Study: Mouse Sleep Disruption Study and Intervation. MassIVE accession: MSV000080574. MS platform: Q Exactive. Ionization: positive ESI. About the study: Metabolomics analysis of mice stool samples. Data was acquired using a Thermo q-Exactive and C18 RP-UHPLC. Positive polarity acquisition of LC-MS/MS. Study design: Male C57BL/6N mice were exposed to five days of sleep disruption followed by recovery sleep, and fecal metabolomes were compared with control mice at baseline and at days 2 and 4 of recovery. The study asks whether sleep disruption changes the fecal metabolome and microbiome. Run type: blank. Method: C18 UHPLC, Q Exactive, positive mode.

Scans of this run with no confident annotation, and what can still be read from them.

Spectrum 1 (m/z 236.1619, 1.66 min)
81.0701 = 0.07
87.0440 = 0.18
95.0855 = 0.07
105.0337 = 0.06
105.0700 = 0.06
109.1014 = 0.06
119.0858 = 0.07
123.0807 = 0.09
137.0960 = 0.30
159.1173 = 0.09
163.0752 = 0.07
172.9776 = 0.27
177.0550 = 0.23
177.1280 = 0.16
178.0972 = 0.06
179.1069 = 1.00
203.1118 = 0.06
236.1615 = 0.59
Low-mass fragments fit 109.1014 C8H13+, 95.0855 C7H11+, 87.0440 C4H7O2+, 81.0701 C6H9+.

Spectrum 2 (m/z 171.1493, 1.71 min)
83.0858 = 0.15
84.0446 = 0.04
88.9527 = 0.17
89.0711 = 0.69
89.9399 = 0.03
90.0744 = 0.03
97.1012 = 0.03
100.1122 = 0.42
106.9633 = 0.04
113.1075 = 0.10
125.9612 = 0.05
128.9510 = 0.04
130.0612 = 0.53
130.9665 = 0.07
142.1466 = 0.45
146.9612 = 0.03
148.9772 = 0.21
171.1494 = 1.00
Ion C9H19N2O+, likely [M+H]+ of C9H18N2O; structure open.
Ranked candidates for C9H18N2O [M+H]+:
2-amino-N-cyclohexylpropanamide, CC(N)C(=O)NC1CCCCC1, p=0.15
1-Cyclohexyl-3-ethylurea, CCNC(=O)NC1CCCCC1, p=0.12
none of these, p=0.73
Assigned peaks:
83.0858 C6H11+ (C3H8N2O lost)
84.0446 C4H6NO+ (C5H13N lost)
89.0711 C3H9N2O+ (C6H10 lost)
97.1012 C7H13+ (C2H6N2O lost)
100.1122 C6H14N+ (C3H5NO lost)
113.1075 C6H13N2+ (C3H6O lost)
171.1494 precursor

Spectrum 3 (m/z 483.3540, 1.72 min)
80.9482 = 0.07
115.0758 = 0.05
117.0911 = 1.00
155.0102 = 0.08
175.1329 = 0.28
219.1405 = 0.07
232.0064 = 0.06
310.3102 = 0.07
Tentatively PPG (8), CC(O)COC(C)COC(C)COC(C)COC(C)COC(C)COC(C)COC(C)CO (C24H50O9, [M+H]+). Class: Organooxygen compounds.
Ranked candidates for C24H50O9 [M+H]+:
PPG (8), CC(O)COC(C)COC(C)COC(C)COC(C)COC(C)COC(C)COC(C)CO, p=0.60
CC(O)COC(C)COC(C)COC(C)COCC(C)OCC(C)OCC(C)OCC(C)O, p=0.06
OCCCOCCCOCCCOCCCOCCCOCCCOCCCOCCCO, p=0.06
none of these, p=0.28
Assigned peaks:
115.0758 C6H11O2+
117.0911 C6H13O2+
175.1329 C9H19O3+
